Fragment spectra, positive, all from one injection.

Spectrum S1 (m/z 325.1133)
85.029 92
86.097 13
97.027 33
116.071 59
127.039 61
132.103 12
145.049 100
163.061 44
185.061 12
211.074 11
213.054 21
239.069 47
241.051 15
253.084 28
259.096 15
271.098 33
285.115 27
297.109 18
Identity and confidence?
Neutral losses: C6H10O5 to 163.061, C6H12O6 to 145.049. Fragments with one fitting formula: 116.071 C5H10NO2+, 86.097 C5H12N+, 85.029 C4H5O2+. Retention 20 s.

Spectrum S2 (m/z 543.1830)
81.033 4 C5H5O+
153.015 7 C5H6NaO4+
167.070 6 C9H11O3+
283.083 5
289.093 8
299.142 5
303.064 7 C17H12NaO4+
313.152 5
361.150 5 C16H25O9+ (loss of C10H7NaO2)
397.162 9 C21H26NaO6+ (loss of C5H6O5)
405.201 4
407.156 4 C17H27O11+ (loss of C9H5Na)
417.185 6
446.179 4 C20H30O11+•
461.186 13
503.191 6 C26H31O10+ (loss of HNaO)
541.231 8
543.184 100 C26H32NaO11+ (precursor)
Identity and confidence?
Composition C26H32NaO11+; not identified further. This ion alone may not settle the call. Estimated probability 0.95. Retention 100 s.

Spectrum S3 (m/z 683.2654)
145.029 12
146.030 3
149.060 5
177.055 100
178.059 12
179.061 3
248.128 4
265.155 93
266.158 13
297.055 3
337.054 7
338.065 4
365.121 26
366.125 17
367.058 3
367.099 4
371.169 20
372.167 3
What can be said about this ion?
Ranked ion formulas (unconfirmed): C31H43N2O15+ (92% of fragment height). Retention 86 s.

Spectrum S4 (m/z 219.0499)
75.007 9 C2H3O3+ (loss of C6H8O4)
89.022 6
90.054 12
93.019 4
103.039 34 C4H7O3+ (loss of C4H4O4)
105.034 28 C7H5O+ (loss of CH6O6)
117.018 26 C4H5O4+ (loss of C4H6O3)
119.032 4
143.999 4
145.013 100 C5H5O5+ (loss of C3H6O2)
146.016 6
147.027 9
149.134 6
160.078 3
161.134 4
174.990 4
203.179 7
219.049 40 C8H11O7+ (precursor)
What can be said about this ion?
Best ion formula, uncertain: C8H11O7+. Estimated probability 0.63. Retention 46 s.

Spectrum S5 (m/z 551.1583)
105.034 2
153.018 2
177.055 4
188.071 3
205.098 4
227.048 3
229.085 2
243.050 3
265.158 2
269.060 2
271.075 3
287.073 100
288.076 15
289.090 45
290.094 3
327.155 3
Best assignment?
Ranked ion formulas (unconfirmed): C28H28N2O8P+ (97% of fragment height). Retention 78 s.

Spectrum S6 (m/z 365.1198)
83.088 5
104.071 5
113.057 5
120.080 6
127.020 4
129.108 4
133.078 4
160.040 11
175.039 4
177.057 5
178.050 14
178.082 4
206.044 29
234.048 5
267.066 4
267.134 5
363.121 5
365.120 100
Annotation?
Fragments with one fitting formula: 104.071 C4H10NO2+. Retention 74 s.

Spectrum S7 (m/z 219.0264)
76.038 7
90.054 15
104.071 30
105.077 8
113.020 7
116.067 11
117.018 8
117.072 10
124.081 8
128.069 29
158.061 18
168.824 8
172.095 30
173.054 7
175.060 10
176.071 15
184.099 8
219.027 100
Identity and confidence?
Fragments with one fitting formula: 90.054 C3H8NO2+. Retention 17 s.

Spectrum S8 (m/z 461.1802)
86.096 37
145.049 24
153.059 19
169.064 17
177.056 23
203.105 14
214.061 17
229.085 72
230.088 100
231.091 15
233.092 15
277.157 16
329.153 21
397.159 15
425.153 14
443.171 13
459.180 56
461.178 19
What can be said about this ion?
Fragments with one fitting formula: 86.096 C5H12N+. Possible markers: 86.096 (leucine or isoleucine immonium). Retention 99 s.

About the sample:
Organism or sample type: Citrus sinensis
Instrument: maXis 4G
Preparation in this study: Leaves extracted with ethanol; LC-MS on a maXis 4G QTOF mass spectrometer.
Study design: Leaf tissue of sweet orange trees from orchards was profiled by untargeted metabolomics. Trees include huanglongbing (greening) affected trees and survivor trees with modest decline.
Sample metadata: material: leaf; extract: ethanol; method: maXis 4G LC-MS
Project: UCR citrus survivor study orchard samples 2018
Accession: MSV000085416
